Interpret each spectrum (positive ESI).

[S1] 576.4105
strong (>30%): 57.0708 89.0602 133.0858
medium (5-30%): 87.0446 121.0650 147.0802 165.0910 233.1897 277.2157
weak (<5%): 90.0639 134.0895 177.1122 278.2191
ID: [M+NH4]+ of C30H54O9, probably Anapoe-X-114, CC(C)(C)CC(C)(C)c1ccc(OCCOCCOCCOCCOCCOCCOCCOCCO)cc1. Eluted at 1505 s.
Peak formulas, by exact mass: m/z 277.2157 C18H29O2+ (piece *CCOCCOc1ccc(C(C)(C)CC(C)(C)C)cc1); m/z 233.1897 C16H25O+ (piece *CCOc1ccc(C(C)(C)CC(C)(C)C)cc1); m/z 165.0910 C10H13O2+; m/z 147.0802 C10H11O+; m/z 133.0858 C6H13O3+ (piece *CCOCCOCCO); m/z 121.0650 C8H9O+; m/z 89.0602 C4H9O2+ (piece *CCOCCO); m/z 87.0446 C4H7O2+; m/z 57.0708 C4H9+ (piece *C(C)(C)C)
Possible structures for C30H54O9 [M+NH4]+ (probability): Anapoe-X-114, CC(C)(C)CC(C)(C)c1ccc(OCCOCCOCCOCCOCCOCCOCCOCCO)cc1 (0.71); none of these (0.29)

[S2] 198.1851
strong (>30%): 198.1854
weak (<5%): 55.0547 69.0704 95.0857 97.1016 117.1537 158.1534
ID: Likely formula C12H23NO ([M+H]+, ion C12H24NO+). Eluted at 1500 s.
Peak formulas, by exact mass: m/z 198.1854 C12H24NO+ precursor; m/z 158.1534 C9H20NO+; m/z 97.1016 C7H13+; m/z 95.0857 C7H11+; m/z 69.0704 C5H9+; m/z 55.0547 C4H7+
Possible structures (probability): 12-Aminododecanoic acid, NCCCCCCCCCCCC(=O)O as [M+H-H2O]+ (0.05); 4-(2,2,3-trimethylcyclopentyl)butanamide, CC1CCC(CCCC(N)=O)C1(C)C as [M+H]+ (0.04); N-(1,3,3,5,5-pentamethylcyclohexyl)formamide, CC1(C)CC(C)(C)CC(C)(NC=O)C1 as [M+H]+ (in silico) (0.03); none of these (0.88)

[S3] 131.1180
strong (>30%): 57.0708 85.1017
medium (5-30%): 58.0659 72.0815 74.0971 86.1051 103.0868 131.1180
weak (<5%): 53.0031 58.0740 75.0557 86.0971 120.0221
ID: Likely formula C6H14N2O ([M+H]+, ion C6H15N2O+). Eluted at 1494 s.
Peak formulas, by exact mass: m/z 131.1180 C6H15N2O+ precursor; m/z 103.0868 C4H11N2O+; m/z 74.0971 C4H12N+; m/z 72.0815 C4H10N+; m/z 58.0659 C3H8N+; m/z 57.0708 C4H9+
Possible structures for C6H14N2O [M+H]+ (probability): N-butyl-N-ethylnitrous amide, CCCCN(CC)N=O (0.31); none of these (0.69)

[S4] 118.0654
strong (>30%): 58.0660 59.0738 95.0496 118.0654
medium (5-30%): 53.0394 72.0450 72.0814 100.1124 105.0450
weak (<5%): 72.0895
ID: Ion formula probably C8H8N+. The call may need more than this one scan. Eluted at 1494 s.

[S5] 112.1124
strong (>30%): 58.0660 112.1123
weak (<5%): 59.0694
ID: Ion formula probably C7H14N+. The call may need more than this one scan. Eluted at 1501 s.
Peak formulas, by exact mass: m/z 112.1123 C7H14N+ precursor; m/z 58.0660 C3H8N+
Possible structures for C7H14N [M]+ (probability): 1,1-dimethyl-3,6-dihydro-2H-pyridin-1-ium, C[N+]1(C)CC=CCC1 (0.22); none of these (0.78)

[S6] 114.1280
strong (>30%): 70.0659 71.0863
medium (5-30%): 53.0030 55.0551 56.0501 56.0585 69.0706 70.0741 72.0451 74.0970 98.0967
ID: Ion formula probably C7H16N+. Eluted at 1502 s.
Peak formulas, by exact mass: m/z 98.0967 C6H12N+; m/z 74.0970 C4H12N+; m/z 71.0863 C5H11+; m/z 70.0659 C4H8N+; m/z 69.0706 C5H9+; m/z 56.0501 C3H6N+; m/z 55.0551 C4H7+

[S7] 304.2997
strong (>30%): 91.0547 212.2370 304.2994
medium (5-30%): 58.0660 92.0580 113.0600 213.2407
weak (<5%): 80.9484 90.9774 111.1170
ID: [M]+ of C21H38N: Benzododecinium, CCCCCCCCCCCC[N+](C)(C)Cc1ccccc1, or an isomer much like it. This scan alone may not settle the call. Eluted at 1507 s.
Peak formulas, by exact mass: m/z 304.2994 C21H38N+ precursor; m/z 212.2370 C14H30N+; m/z 111.1170 C8H15+; m/z 91.0547 C7H7+; m/z 58.0660 C3H8N+
Possible structures for C21H38N [M]+ (probability): Benzododecinium, CCCCCCCCCCCC[N+](C)(C)Cc1ccccc1 (0.92); none of these (0.08)

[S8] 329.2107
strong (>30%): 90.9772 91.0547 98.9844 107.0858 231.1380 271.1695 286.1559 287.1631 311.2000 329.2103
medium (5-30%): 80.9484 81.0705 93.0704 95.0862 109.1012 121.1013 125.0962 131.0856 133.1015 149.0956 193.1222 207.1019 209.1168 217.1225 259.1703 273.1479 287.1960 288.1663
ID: Likely formula C21H28O3 ([M+H]+, ion C21H29O3+). Likely class: Benzopyrans. Eluted at 1493 s.
Peak formulas, by exact mass: m/z 329.2103 C21H29O3+ precursor; m/z 311.2000 C21H27O2+; m/z 286.1559 C18H22O3+•; m/z 273.1479 C17H21O3+; m/z 271.1695 C18H23O2+; m/z 259.1703 C17H23O2+; m/z 231.1380 C15H19O2+; m/z 217.1225 C14H17O2+; m/z 209.1168 C12H17O3+; m/z 207.1019 C12H15O3+; m/z 193.1222 C12H17O2+; m/z 149.0956 C10H13O+; m/z 133.1015 C10H13+; m/z 131.0856 C10H11+; m/z 125.0962 C8H13O+; m/z 121.1013 C9H13+; m/z 109.1012 C8H13+; m/z 107.0858 C8H11+; m/z 95.0862 C7H11+; m/z 93.0704 C7H9+; m/z 91.0547 C7H7+; m/z 81.0705 C6H9+
Possible structures for C21H28O3 [M+H]+ (probability): CCCCCc1cc(O)c2c(c1)OC(C)(C)C1=C2C(=O)C(C)CC1 (0.08); CCCCCc1cc(O)c2c(c1)OC(C)(C)C1=C2CC(C)CC1=O (0.08); none of these (0.84)

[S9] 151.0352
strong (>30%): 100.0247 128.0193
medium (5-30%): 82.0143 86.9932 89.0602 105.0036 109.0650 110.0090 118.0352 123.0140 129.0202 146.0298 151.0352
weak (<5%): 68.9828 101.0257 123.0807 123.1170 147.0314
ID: Reads as magnesium adduct ion (MgC5H7N2O2+). Eluted at 1495 s.

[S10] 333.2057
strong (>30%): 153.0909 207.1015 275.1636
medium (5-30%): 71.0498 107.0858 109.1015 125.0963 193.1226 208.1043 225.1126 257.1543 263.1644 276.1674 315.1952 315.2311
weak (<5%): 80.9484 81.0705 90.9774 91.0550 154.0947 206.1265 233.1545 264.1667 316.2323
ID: [M+H]+ of C20H28O4; a weak lead is Cannabichromanon, CCCCCc1cc(O)c2c(c1)OC(C)(C)C(CCC(C)=O)C2=O or something close to it. Eluted at 1501 s.
Peak formulas, by exact mass: m/z 315.1952 C20H27O3+; m/z 275.1636 C17H23O3+; m/z 263.1644 C16H23O3+; m/z 257.1543 C17H21O2+; m/z 225.1126 C12H17O4+; m/z 207.1015 C12H15O3+; m/z 193.1226 C12H17O2+; m/z 153.0909 C9H13O2+; m/z 125.0963 C8H13O+; m/z 109.1015 C8H13+; m/z 107.0858 C8H11+; m/z 71.0498 C4H7O+
Possible structures for C20H28O4 [M+H]+ (probability): Cannabichromanon, CCCCCc1cc(O)c2c(c1)OC(C)(C)C(CCC(C)=O)C2=O (0.47); none of these (0.53)

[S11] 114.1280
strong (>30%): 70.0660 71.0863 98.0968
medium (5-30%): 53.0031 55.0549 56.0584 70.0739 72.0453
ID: Ion formula probably C7H16N+. Eluted at 1492 s.
Peak formulas, by exact mass: m/z 98.0968 C6H12N+; m/z 71.0863 C5H11+; m/z 70.0660 C4H8N+; m/z 55.0549 C4H7+

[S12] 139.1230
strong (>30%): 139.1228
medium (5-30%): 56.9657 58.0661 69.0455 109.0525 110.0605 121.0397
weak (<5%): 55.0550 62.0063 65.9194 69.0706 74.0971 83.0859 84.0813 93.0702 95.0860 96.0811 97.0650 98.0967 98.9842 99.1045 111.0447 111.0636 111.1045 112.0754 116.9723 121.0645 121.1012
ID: Ion formula probably C8H15N2+. The call may need more than this one scan. Eluted at 1489 s.

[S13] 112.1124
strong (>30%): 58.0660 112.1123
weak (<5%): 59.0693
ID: Ion formula probably C7H14N+. The call may need more than this one scan. Eluted at 1492 s.
Peak formulas, by exact mass: m/z 112.1123 C7H14N+ precursor; m/z 58.0660 C3H8N+
Possible structures for C7H14N [M]+ (probability): 1,1-dimethyl-3,6-dihydro-2H-pyridin-1-ium, C[N+]1(C)CC=CCC1 (0.22); none of these (0.78)

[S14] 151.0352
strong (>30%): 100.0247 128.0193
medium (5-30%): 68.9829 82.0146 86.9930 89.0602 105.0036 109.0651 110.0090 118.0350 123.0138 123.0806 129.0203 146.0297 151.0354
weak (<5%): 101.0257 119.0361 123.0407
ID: Reads as magnesium adduct ion (MgC5H7N2O2+). Eluted at 1505 s.

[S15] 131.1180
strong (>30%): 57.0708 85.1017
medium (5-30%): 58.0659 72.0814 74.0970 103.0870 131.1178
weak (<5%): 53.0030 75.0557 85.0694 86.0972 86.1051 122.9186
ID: Likely formula C6H14N2O ([M+H]+, ion C6H15N2O+). Eluted at 1485 s.

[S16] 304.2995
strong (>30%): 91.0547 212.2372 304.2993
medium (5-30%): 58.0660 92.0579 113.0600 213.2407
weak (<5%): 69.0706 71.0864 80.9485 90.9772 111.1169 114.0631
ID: [M]+ of C21H38N; a weak lead is Benzododecinium, CCCCCCCCCCCC[N+](C)(C)Cc1ccccc1 or something close to it. Likely class: Benzene and substituted derivatives. Eluted at 1497 s.
Peak formulas, by exact mass: m/z 304.2993 C21H38N+ precursor; m/z 212.2372 C14H30N+; m/z 91.0547 C7H7+; m/z 58.0660 C3H8N+
Possible structures for C21H38N [M]+ (probability): Benzododecinium, CCCCCCCCCCCC[N+](C)(C)Cc1ccccc1 (0.63); none of these (0.37)

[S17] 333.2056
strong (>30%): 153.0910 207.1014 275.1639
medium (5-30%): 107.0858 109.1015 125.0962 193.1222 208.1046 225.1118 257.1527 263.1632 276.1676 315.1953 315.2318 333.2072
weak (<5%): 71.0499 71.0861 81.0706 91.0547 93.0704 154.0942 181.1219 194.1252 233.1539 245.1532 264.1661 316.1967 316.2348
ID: [M+H]+ of C20H28O4; a weak lead is Cannabichromanon, CCCCCc1cc(O)c2c(c1)OC(C)(C)C(CCC(C)=O)C2=O or something close to it. Likely class: Benzopyrans. Eluted at 1491 s.
Peak formulas, by exact mass: m/z 333.2072 C20H29O4+ precursor; m/z 315.1953 C20H27O3+; m/z 275.1639 C17H23O3+; m/z 263.1632 C16H23O3+; m/z 257.1527 C17H21O2+; m/z 225.1118 C12H17O4+; m/z 207.1014 C12H15O3+; m/z 193.1222 C12H17O2+; m/z 153.0910 C9H13O2+; m/z 125.0962 C8H13O+; m/z 109.1015 C8H13+; m/z 107.0858 C8H11+
Possible structures for C20H28O4 [M+H]+ (probability): Cannabichromanon, CCCCCc1cc(O)c2c(c1)OC(C)(C)C(CCC(C)=O)C2=O (0.47); none of these (0.53)

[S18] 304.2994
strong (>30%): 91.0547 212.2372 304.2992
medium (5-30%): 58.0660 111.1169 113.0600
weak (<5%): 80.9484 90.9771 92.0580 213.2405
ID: [M]+ of C21H38N; a weak lead is Benzododecinium, CCCCCCCCCCCC[N+](C)(C)Cc1ccccc1 or something close to it. Likely class: Benzene and substituted derivatives. Eluted at 1488 s.
Peak formulas, by exact mass: m/z 304.2992 C21H38N+ precursor; m/z 212.2372 C14H30N+; m/z 111.1169 C8H15+; m/z 91.0547 C7H7+; m/z 58.0660 C3H8N+
Possible structures for C21H38N [M]+ (probability): Benzododecinium, CCCCCCCCCCCC[N+](C)(C)Cc1ccccc1 (0.64); none of these (0.36)

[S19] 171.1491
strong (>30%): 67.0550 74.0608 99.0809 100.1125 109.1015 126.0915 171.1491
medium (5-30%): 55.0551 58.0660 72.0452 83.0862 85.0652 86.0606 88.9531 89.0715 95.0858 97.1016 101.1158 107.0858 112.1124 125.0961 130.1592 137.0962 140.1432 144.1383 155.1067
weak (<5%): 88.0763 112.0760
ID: Likely formula C9H18N2O ([M+H]+, ion C9H19N2O+). Eluted at 1499 s.
Peak formulas, by exact mass: m/z 171.1491 C9H19N2O+ precursor; m/z 144.1383 C8H18NO+; m/z 126.0915 C7H12NO+; m/z 125.0961 C8H13O+; m/z 112.1124 C7H14N+; m/z 112.0760 C6H10NO+; m/z 109.1015 C8H13+; m/z 107.0858 C8H11+; m/z 100.1125 C6H14N+; m/z 99.0809 C6H11O+; m/z 97.1016 C7H13+; m/z 95.0858 C7H11+; m/z 89.0715 C3H9N2O+; m/z 88.0763 C4H10NO+; m/z 86.0606 C4H8NO+; m/z 85.0652 C5H9O+; m/z 83.0862 C6H11+; m/z 74.0608 C3H8NO+; m/z 72.0452 C3H6NO+; m/z 67.0550 C5H7+; m/z 58.0660 C3H8N+; m/z 55.0551 C4H7+

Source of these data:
Organism listed for the study: Water
Method: in-house method, reversed-phase LC-HRMS
Material: drinking water passive sampler extract
